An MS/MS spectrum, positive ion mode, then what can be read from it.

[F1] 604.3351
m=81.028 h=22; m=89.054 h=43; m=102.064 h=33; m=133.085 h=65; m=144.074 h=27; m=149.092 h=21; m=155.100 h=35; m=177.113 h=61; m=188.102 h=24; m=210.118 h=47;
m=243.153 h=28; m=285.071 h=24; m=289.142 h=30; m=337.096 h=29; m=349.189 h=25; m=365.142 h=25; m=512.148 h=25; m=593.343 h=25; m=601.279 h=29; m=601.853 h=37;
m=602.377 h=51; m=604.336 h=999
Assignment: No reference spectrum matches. No formula scored well. Fragments with one fitting formula: 102.064 C3H8N3O+. Retention 3.0 min.

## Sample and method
Source: Homo sapiens
MS platform: maXis
Run details: material: skin; clinical group: healthy
Dataset: DrugMetabolism
Keywords: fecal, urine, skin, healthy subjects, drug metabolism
